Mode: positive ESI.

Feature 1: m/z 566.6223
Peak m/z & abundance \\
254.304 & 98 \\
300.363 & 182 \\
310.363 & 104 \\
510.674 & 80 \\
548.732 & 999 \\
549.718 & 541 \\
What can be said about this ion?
The ion is C38H80NO+. This scan alone may not settle the call. tR 68.8 min.

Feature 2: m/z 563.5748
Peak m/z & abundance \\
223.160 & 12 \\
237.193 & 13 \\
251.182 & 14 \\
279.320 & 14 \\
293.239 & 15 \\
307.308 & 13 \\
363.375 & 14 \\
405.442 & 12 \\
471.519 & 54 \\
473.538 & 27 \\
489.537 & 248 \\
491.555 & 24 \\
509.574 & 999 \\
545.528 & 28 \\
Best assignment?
Reads as inorganic or metal-containing ion. tR 68.9 min.

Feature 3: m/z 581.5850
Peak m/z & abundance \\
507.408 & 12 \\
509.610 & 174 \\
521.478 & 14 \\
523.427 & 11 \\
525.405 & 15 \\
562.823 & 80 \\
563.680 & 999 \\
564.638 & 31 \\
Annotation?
Best ion formula, uncertain: C38H77O3+. This ion alone may not settle the call. tR 68.9 min.

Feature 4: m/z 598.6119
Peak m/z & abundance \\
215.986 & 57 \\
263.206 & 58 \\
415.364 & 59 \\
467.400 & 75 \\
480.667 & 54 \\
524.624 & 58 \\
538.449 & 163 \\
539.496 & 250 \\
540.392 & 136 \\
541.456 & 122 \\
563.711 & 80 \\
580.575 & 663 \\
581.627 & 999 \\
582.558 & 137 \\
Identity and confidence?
Best ion formula, uncertain: C38H80NO3+. This scan alone may not settle the call. tR 68.9 min.

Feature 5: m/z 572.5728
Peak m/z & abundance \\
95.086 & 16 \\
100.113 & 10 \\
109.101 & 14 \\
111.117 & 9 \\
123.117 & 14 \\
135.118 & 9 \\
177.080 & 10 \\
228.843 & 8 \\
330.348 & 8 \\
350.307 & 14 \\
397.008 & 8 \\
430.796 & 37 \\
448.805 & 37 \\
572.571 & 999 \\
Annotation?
Best ion formula, uncertain: C37H75NNaO+. This ion alone may not settle the call. tR 68.9 min.

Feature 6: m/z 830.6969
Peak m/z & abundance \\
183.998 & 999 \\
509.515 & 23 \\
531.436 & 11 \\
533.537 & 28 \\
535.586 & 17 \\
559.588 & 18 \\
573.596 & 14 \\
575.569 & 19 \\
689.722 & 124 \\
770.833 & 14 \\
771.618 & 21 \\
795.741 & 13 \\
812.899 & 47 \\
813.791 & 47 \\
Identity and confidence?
Best ion formula, uncertain: C48H97NO7P+. This scan alone may not settle the call. Some main peaks are unassigned, so the spectrum may be mixed. tR 69.0 min.

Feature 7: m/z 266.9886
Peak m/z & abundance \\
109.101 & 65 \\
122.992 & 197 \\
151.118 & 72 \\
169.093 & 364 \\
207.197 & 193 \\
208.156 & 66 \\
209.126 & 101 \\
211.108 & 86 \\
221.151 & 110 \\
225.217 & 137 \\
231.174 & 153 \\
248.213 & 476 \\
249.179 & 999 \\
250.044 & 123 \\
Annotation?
Reads as inorganic or metal-containing ion. This scan alone may not settle the call. tR 69.1 min.

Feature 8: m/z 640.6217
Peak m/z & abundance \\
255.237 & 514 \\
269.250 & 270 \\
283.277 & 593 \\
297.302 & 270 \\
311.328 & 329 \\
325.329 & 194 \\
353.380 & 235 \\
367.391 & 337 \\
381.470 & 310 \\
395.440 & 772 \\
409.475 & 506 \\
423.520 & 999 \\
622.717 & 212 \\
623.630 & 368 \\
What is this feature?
Best ion formula, uncertain: C40H82NO4+. tR 69.1 min.

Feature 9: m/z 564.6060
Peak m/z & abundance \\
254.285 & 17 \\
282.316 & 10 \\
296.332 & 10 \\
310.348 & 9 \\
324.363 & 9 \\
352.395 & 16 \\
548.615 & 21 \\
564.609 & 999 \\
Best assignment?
Best ion formula, uncertain: C38H78NO+. tR 69.1 min.
Peak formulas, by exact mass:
254.285 = C17H36N+
282.316 = C19H40N+
296.332 = C20H42N+
310.348 = C21H44N+
324.363 = C22H46N+
352.395 = C24H50N+
564.609 = precursor

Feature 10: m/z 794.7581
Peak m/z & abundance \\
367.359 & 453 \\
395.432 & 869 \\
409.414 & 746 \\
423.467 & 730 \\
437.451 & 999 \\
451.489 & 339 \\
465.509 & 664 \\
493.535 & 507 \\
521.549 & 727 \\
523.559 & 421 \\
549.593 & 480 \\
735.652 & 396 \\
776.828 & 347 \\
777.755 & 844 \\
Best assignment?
Best ion formula, uncertain: C50H100NO5+. tR 69.2 min.

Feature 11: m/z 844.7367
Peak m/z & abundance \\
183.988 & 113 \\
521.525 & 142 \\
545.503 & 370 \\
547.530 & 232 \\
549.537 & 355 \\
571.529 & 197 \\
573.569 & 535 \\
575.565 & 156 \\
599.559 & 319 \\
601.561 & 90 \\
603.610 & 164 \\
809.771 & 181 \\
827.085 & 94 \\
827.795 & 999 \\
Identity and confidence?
Best ion formula, uncertain: C53H98NO6+. tR 69.2 min.

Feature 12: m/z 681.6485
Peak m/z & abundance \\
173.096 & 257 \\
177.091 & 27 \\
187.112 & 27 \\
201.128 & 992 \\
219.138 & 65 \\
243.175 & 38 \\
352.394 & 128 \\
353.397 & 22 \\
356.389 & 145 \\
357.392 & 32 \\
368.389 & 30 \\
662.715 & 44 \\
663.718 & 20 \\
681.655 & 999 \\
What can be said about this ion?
Best ion formula, uncertain: C42H85N2O4+. This ion alone may not settle the call. tR 69.3 min.
Peak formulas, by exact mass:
173.096 = C12H13O+
201.128 = C14H17O+
219.138 = C14H19O2+
352.394 = C24H50N+
356.389 = C23H50NO+
681.655 = precursor

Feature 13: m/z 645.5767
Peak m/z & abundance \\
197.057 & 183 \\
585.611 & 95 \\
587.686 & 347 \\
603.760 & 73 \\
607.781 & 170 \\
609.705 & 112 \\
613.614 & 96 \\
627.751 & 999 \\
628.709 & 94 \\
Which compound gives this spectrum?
Reads as inorganic or metal-containing ion. tR 69.4 min.

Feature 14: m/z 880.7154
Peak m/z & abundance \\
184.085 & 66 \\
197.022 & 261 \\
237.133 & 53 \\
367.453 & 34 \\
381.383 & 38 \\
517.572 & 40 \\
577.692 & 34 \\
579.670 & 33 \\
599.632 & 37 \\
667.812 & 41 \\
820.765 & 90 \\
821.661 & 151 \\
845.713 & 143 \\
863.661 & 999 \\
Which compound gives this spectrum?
Best ion formula, uncertain: C52H99NO7P+. This scan alone may not settle the call. Some main peaks are unassigned, so the spectrum may be mixed. tR 69.4 min.

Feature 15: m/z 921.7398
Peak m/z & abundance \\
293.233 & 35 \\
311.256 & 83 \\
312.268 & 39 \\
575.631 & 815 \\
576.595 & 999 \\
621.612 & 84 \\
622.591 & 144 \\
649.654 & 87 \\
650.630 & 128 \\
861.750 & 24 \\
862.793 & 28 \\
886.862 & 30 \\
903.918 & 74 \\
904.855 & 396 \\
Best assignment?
Best ion formula, uncertain: C54H102N2O7P+. This ion alone may not settle the call. tR 69.4 min.

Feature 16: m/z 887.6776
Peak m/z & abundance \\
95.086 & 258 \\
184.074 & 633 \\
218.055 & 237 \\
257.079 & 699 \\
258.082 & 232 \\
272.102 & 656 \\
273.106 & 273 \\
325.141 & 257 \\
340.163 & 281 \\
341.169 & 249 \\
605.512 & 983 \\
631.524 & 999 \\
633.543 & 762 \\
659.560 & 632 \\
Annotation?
Small ions: 95.086 C7H11+. No confident formula. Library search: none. tR 69.5 min.

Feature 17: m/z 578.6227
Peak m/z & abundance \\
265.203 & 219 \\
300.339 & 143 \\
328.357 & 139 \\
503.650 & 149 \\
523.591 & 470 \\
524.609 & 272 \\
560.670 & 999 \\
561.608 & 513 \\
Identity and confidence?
Reads as inorganic or metal-containing ion. tR 69.5 min.

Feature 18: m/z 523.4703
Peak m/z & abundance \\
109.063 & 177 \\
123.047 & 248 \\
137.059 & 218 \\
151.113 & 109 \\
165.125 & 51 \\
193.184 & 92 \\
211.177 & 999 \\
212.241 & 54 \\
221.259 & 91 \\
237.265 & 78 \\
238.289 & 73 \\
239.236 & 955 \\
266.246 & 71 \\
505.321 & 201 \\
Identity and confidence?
The ion is C33H63O4+. This scan alone may not settle the call. tR 69.6 min.

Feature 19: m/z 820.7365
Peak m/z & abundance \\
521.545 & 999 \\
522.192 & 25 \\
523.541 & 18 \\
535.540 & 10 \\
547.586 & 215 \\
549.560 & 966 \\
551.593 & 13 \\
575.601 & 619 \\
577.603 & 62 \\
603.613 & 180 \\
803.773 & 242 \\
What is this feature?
The ion is C51H98NO6+. This scan alone may not settle the call. tR 69.6 min.

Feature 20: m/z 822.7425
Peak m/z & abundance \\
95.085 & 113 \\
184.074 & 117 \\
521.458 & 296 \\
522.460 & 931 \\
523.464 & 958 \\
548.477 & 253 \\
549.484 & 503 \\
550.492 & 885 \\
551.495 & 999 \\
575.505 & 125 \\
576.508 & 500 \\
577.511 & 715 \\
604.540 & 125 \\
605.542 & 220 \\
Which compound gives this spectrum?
Best ion formula, uncertain: C51H98NO6+. What was isolated is the M+2 isotope of that ion. tR 69.7 min.

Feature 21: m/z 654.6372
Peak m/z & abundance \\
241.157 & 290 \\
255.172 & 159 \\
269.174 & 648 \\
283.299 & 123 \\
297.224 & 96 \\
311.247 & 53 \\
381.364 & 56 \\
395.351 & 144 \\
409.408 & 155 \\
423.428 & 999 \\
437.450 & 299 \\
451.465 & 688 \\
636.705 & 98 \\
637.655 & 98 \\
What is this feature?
Best ion formula, uncertain: C41H84NO4+. tR 69.7 min.

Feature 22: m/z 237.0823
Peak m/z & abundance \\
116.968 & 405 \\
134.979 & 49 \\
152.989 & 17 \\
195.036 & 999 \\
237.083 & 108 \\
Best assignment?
Reads as calcium adduct ion (CaC8H21O3S+). tR 69.7 min.

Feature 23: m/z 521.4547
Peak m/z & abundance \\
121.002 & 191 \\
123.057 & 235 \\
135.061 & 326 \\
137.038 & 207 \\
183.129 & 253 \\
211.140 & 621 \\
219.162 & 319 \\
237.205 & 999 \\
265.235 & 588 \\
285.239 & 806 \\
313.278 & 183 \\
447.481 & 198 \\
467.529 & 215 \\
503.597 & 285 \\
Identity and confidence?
The ion is C33H61O4+. This scan alone may not settle the call. tR 69.8 min.

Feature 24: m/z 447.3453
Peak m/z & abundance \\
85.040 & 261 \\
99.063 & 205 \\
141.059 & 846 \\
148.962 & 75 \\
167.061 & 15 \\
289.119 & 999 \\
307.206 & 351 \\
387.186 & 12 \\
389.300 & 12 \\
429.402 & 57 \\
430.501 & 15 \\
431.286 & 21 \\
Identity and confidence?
Best ion formula, uncertain: C28H47O4+. This scan alone may not settle the call. Some main peaks are unassigned, so the spectrum may be mixed. tR 69.8 min.

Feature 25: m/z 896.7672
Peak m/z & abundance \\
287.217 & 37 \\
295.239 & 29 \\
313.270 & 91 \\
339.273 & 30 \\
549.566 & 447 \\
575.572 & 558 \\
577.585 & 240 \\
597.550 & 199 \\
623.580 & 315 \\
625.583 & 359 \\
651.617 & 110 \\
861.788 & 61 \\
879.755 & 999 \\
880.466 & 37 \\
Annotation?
Best ion formula, uncertain: C57H102NO6+. tR 69.8 min.

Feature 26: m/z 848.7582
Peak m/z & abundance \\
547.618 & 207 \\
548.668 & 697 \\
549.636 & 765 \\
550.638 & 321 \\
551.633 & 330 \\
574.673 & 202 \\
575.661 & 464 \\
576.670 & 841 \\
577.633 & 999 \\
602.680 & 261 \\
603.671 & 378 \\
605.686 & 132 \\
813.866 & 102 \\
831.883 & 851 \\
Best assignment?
The ion is C53H100NO6+. What was isolated is the M+2 isotope of that ion. tR 69.8 min.

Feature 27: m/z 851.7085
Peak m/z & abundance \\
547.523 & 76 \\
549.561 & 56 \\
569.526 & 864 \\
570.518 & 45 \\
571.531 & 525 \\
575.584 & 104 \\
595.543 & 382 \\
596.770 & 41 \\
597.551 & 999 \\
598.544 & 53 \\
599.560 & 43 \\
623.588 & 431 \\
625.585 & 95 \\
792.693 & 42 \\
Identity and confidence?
The ion is C53H96NaO6+. Class: Glycerolipids. This scan alone may not settle the call. tR 69.9 min.
Peak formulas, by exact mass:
549.561 = C37H73O2+
569.526 = C37H70NaO2+
571.531 = C35H71O5+
595.543 = C39H72NaO2+
599.560 = C37H75O5+

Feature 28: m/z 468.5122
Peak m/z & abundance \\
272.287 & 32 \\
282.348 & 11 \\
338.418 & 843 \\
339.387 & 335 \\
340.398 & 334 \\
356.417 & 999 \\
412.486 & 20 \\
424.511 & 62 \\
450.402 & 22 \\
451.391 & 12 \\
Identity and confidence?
The ion is C31H66NO+. This scan alone may not settle the call. Some main peaks are unassigned, so the spectrum may be mixed. tR 70.1 min.

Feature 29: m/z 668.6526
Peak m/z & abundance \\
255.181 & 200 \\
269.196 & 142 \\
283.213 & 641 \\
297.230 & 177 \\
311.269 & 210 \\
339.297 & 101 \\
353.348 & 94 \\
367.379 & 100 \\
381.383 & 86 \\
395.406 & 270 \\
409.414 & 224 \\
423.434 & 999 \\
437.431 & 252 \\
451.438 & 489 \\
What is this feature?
The ion is C42H86NO4+. This scan alone may not settle the call. tR 70.1 min.

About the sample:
Species: Homo sapiens
MS platform: LTQ Orbitrap Velos
Method: lipidomics, positive mode
Material: Calu-3 2B4 cells
Time: 12 hours
Treatment: mock infection
Data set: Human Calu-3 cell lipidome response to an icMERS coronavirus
